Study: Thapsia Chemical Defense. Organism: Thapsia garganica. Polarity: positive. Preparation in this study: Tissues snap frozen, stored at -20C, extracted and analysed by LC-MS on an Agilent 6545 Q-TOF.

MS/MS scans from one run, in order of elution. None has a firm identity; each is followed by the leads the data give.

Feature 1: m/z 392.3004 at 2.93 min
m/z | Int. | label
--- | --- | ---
57.0694 | 10 | C4H9+
67.0537 | 10 | C5H7+
69.0325 | 6 | C4H5O+
69.0696 | 11 | C5H9+
71.0850 | 7 | C5H11+
81.0694 | 21 | C6H9+
83.0850 | 26 | C6H11+
85.1003 | 15 | C6H13+
95.0849 | 21 | C7H11+
97.1004 | 14 | C7H13+
107.0854 | 5 | C8H11+
109.1009 | 25 | C8H13+
111.0811 | 9 | C7H11O+
111.1161 | 8 | C8H15+
121.1005 | 20 | C9H13+
123.1164 | 23 | C9H15+
125.0956 | 8 | C8H13O+
129.0894 | 5 | C7H13O2+
135.1164 | 19 | C10H15+
139.1110 | 11 | C9H15O+
143.1063 | 5 | C8H15O2+
149.1323 | 17 | C11H17+
151.1105 | 12 | C10H15O+
153.1263 | 10 | C10H17O+
167.1422 | 8 | C11H19O+
205.1947 | 69 | C15H25+
215.1793 | 19 | C16H23+
223.2055 | 67 | 
233.1890 | 14 | 
251.2006 | 30 | 
255.2317 | 12 | C16H31O2+
269.2110 | 67 | 
283.2266 | 100 | C17H31O3+
325.2365 | 82 | C19H33O4+
343.2475 | 43 | C19H35O5+
357.2636 | 91 | C20H37O5+
Identity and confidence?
Likely formula C20H38O6 ([M+NH4]+, ion C20H42NO6+). This scan alone may not settle the call.

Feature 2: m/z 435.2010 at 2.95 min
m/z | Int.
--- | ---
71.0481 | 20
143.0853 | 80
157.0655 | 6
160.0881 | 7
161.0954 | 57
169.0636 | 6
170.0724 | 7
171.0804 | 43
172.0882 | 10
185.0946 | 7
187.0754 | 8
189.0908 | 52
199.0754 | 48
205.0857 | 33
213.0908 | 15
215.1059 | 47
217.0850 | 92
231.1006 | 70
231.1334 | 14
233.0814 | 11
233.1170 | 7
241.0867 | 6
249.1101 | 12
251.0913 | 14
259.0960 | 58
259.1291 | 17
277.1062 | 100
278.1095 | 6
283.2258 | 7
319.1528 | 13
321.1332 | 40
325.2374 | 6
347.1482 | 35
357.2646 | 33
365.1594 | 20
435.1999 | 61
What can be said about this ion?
Reads as calcium adduct ion (CaC17H35N2O8+).

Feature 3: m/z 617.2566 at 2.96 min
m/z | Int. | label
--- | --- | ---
83.0484 | 8 | C5H7O+ from *C(=O)C(C)=CC
111.0423 | 3 | C4H8NaO2+
143.0845 | 7 | C11H11+
161.0941 | 3 | C9H14NaO+
185.0958 | 3 | C13H13O+
189.0911 | 9 | C12H13O2+
193.0633 | 4 | 
205.0860 | 3 | C12H13O3+
213.0896 | 3 | 
215.1063 | 2 | C14H15O2+
231.1006 | 10 | C14H15O3+
237.0889 | 7 | 
252.1123 | 2 | 
253.0796 | 2 | 
253.1166 | 2 | 
259.0952 | 2 | 
259.1317 | 2 | 
277.1068 | 8 | C15H17O5+
281.0788 | 3 | 
281.1146 | 23 | 
307.1301 | 3 | 
325.1412 | 7 | 
341.1351 | 8 | 
347.1488 | 2 | C19H23O6+
369.1304 | 14 | 
369.1655 | 5 | C20H26NaO5+
387.1409 | 15 | 
413.1925 | 6 | 
447.2019 | 2 | C24H31O8+
457.1833 | 40 | 
458.1875 | 2 | 
469.1828 | 11 | C24H30NaO8+
517.2046 | 16 | 
518.2103 | 2 | 
557.2350 | 35 | C28H38NaO10+
617.2575 | 100 | C30H42NaO12+ precursor
Identity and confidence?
[M+Na]+ of C30H42O12, probably CC=C(C)C(=O)OC1C(C)=C2C(C1OC(=O)CCC)C(C)(OC(C)=O)CC(OC(=O)CCC)C1(O)C2OC(=O)C1(C)O.
Chance of each structure for C30H42O12 [M+Na]+: CC=C(C)C(=O)OC1C(C)=C2C(C1OC(=O)CCC)C(C)(OC(C)=O)CC(OC(=O)CCC)C1(O)C2OC(=O)C1(C)O 0.71 | other 0.29

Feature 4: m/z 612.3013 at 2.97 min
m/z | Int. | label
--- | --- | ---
83.0487 | 10 | C5H7O+ from *C(=O)C(C)=CC
143.0853 | 19 | C11H11+
161.0955 | 6 | C11H13O+
189.0904 | 4 | C12H13O2+
215.1063 | 5 | C14H15O2+
217.0844 | 13 | C13H13O3+
231.1014 | 14 | C14H15O3+
231.1363 | 6 | C15H19O2+
259.0968 | 20 | C15H15O4+
259.1296 | 4 | 
277.1059 | 17 | C15H17O5+
319.1535 | 12 | C18H23O5+
321.1324 | 5 | C17H21O6+
347.1481 | 19 | C19H23O6+
365.1594 | 9 | C19H25O7+
435.2018 | 100 | C23H31O8+
436.2049 | 5 | 
447.2021 | 10 | C24H31O8+
495.2227 | 24 | C25H35O10+
535.2534 | 5 | C28H39O10+
What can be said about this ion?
[M+NH4]+ of C30H42O12, probably CC=C(C)C(=O)OC1C(C)=C2C(C1OC(=O)CCC)C(C)(OC(C)=O)CC(OC(=O)CCC)C1(O)C2OC(=O)C1(C)O.
Chance of each structure for C30H42O12 [M+NH4]+: CC=C(C)C(=O)OC1C(C)=C2C(C1OC(=O)CCC)C(C)(OC(C)=O)CC(OC(=O)CCC)C1(O)C2OC(=O)C1(C)O 0.72 | other 0.28

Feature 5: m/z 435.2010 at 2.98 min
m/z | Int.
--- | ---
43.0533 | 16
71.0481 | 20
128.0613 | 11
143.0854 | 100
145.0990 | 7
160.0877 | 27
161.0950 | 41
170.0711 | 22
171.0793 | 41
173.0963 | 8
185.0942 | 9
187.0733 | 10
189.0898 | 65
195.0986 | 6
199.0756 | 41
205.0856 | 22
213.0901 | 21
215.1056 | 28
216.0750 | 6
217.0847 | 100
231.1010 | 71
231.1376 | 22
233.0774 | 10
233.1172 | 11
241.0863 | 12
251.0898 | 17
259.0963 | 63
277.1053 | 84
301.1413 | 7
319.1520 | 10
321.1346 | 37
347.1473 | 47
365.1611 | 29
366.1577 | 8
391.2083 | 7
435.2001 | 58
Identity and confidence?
Reads as calcium adduct ion (CaC17H35N2O8+).

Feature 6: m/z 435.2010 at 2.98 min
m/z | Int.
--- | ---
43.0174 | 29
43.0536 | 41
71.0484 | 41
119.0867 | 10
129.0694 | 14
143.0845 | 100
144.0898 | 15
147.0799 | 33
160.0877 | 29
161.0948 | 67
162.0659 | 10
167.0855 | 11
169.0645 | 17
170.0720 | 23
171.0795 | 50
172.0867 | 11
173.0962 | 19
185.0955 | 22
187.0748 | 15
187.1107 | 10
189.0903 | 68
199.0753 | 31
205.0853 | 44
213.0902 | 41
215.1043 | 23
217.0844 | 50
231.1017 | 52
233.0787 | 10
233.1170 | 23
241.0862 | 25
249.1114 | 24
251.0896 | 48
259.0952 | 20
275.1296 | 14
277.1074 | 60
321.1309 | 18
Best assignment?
Reads as calcium adduct ion (CaC17H35N2O8+).

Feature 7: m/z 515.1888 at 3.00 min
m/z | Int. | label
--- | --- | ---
41.0377 | 10 | C3H5+
55.0537 | 78 | C4H7+
69.0329 | 91 | C4H5O+
83.0487 | 100 | C5H7O+
83.0860 | 4 | C6H11+
99.0446 | 5 | C5H7O2+
137.0596 | 5 | C8H9O2+
161.0594 | 4 | C10H9O2+
179.0695 | 19 | C10H11O3+
191.0712 | 9 | 
209.0795 | 6 | C11H13O4+
What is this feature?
Likely formula C25H32O10 ([M+Na]+, ion C25H32NaO10+). This scan alone may not settle the call.

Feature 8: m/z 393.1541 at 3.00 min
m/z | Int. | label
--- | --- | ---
41.0381 | 26 | C3H5+
43.0173 | 6 | C2H3O+
43.0536 | 5 | C3H7+
69.0329 | 100 | C4H5O+
69.0659 | 5 | 
133.0647 | 13 | C9H9O+
137.0591 | 5 | C8H9O2+
What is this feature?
Ion formula probably C20H25O8+.

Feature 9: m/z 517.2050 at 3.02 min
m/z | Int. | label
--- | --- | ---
83.0492 | 14 | C5H7O+
179.0674 | 2 | C8H12NaO3+
181.0836 | 35 | C8H14NaO3+
193.0825 | 3 | C9H14NaO3+
227.0881 | 5 | C9H16NaO5+
267.0997 | 2 | 
291.1215 | 18 | 
415.1678 | 1 | 
417.1519 | 11 | 
517.2043 | 100 | C25H34NaO10+ precursor
What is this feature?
Likely formula C25H34O10 ([M+Na]+, ion C25H34NaO10+).
Chance of each structure for C25H34O10 [M+Na]+: CC=C(C)C(=O)OC(c1cc(OC)c2c(c1)OCO2)C(C)OC(=O)C(C)(O)C(C)OC(=O)CCC 0.48 | CC=C(C)C(=O)OC(c1cc(OC)c2c(c1)OCO2)C(C)OC(=O)C(O)C(C)OC(=O)CC(C)C 0.09 | COc1cc(C(OC(=O)C=C(C)C)C(C)OC(=O)C(O)C(C)OC(=O)CC(C)C)cc2c1OCO2 0.03 | other 0.40

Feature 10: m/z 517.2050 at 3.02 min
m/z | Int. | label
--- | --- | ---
55.0541 | 8 | C4H7+
83.0489 | 73 | C5H7O+
159.1014 | 7 | C8H15O3+
181.0833 | 100 | C8H14NaO3+
187.0951 | 6 | C9H15O4+
193.0821 | 6 | C9H14NaO3+
291.1210 | 18 | 
417.1508 | 34 | 
517.2000 | 17 | C25H34NaO10+ precursor
What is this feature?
Likely formula C25H34O10 ([M+Na]+, ion C25H34NaO10+).
Chance of each structure for C25H34O10 [M+Na]+: CC=C(C)C(=O)OC(c1cc(OC)c2c(c1)OCO2)C(C)OC(=O)C(C)(O)C(C)OC(=O)CCC 0.48 | CC=C(C)C(=O)OC(c1cc(OC)c2c(c1)OCO2)C(C)OC(=O)C(O)C(C)OC(=O)CC(C)C 0.09 | COc1cc(C(OC(=O)C=C(C)C)C(C)OC(=O)C(O)C(C)OC(=O)CC(C)C)cc2c1OCO2 0.03 | other 0.40

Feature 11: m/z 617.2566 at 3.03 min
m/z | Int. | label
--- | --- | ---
55.0547 | 17 | C4H7+
83.0474 | 4 | C3H8NaO+
161.0949 | 10 | C11H13O+
191.0700 | 18 | C11H11O3+
192.0772 | 14 | C11H12O3+•
231.1004 | 19 | C14H15O3+
253.0841 | 5 | 
253.1203 | 25 | 
259.0957 | 18 | C15H15O4+
277.1052 | 7 | 
281.1088 | 10 | 
282.1151 | 16 | 
307.1329 | 15 | C20H19O3+
321.1321 | 9 | 
326.1434 | 6 | 
337.1400 | 4 | 
369.1315 | 44 | 
370.1306 | 11 | 
381.1658 | 16 | 
387.1426 | 26 | 
387.7635 | 5 | 
388.1386 | 4 | 
388.1912 | 9 | 
399.1422 | 8 | 
413.1897 | 8 | C22H30NaO6+
417.1547 | 6 | C22H25O8+
429.1538 | 4 | 
454.9018 | 8 | 
457.1845 | 61 | 
469.1795 | 30 | C24H30NaO8+
470.1859 | 8 | 
517.2037 | 14 | 
518.2140 | 5 | 
557.2331 | 47 | C28H38NaO10+
593.8076 | 6 | 
617.2563 | 100 | C30H42NaO12+ precursor
Best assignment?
Ion formula probably C30H42NaO12+.

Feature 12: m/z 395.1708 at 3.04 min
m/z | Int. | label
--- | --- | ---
43.0535 | 33 | C3H7+
71.0486 | 100 | C4H7O+
137.0590 | 6 | C8H9O2+
159.1010 | 25 | C8H15O3+
187.0960 | 13 | C9H15O4+
191.0697 | 6 | C11H11O3+
209.0811 | 16 | C11H13O4+
247.0963 | 4 | C14H15O4+
Identity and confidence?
Ion formula probably C20H27O8+.
Chance of each structure for C20H28O9 [M+H-H2O]+: CCCC(=O)OC(C)C(C)(O)C(=O)OC(C)C(O)c1cc(OC)c2c(c1)OCO2 0.18 | other 0.82

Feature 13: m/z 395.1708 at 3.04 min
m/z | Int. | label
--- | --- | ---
41.0383 | 6 | C3H5+
43.0175 | 7 | C2H3O+
43.0535 | 100 | C3H7+
71.0484 | 65 | C4H7O+
105.0693 | 4 | C8H9+
133.0646 | 14 | C9H9O+
137.0586 | 6 | C8H9O2+
147.0431 | 5 | C9H7O2+
176.0455 | 5 | 
What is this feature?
Likely formula C20H26O8 ([M+H]+, ion C20H27O8+). This scan alone may not settle the call.

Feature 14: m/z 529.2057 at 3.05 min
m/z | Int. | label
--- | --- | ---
55.0537 | 9 | C4H7+
83.0485 | 100 | C5H7O+
111.0043 | 11 | C3H4NaO3+
171.1007 | 12 | C9H15O3+
193.0821 | 4 | C9H14NaO3+
199.0950 | 18 | 
239.0892 | 7 | 
291.1228 | 23 | C16H19O5+
385.1255 | 43 | 
407.1705 | 4 | C21H27O8+
429.1518 | 90 | 
430.1545 | 7 | 
529.2046 | 23 | C26H34NaO10+ precursor
Annotation?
Ion formula probably C26H34NaO10+. This scan alone may not settle the call.

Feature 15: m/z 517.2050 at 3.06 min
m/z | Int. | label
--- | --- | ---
43.0538 | 35 | C3H7+
55.0538 | 74 | C4H7+
71.0487 | 57 | C4H7O+
83.0489 | 100 | C5H7O+
133.0640 | 4 | C9H9O+
137.0584 | 7 | C8H9O2+
181.0832 | 24 | C8H14NaO3+
191.0698 | 10 | C11H11O3+
209.0806 | 11 | C11H13O4+
Best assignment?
Tentatively CC=C(C)C(=O)OC(c1cc(OC)c2c(c1)OCO2)C(C)OC(=O)C(C)(O)C(C)OC(=O)CCC (C25H34O10, [M+Na]+).
Chance of each structure for C25H34O10 [M+Na]+: CC=C(C)C(=O)OC(c1cc(OC)c2c(c1)OCO2)C(C)OC(=O)C(C)(O)C(C)OC(=O)CCC 0.57 | other 0.43

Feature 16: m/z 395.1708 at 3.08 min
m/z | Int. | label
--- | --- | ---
41.0379 | 5 | C3H5+
43.0173 | 6 | C2H3O+
43.0535 | 100 | C3H7+
71.0487 | 53 | C4H7O+
109.0643 | 4 | C7H9O+
133.0646 | 10 | C9H9O+
137.0588 | 6 | C8H9O2+
Which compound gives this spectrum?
Likely formula C20H26O8 ([M+H]+, ion C20H27O8+). This scan alone may not settle the call.
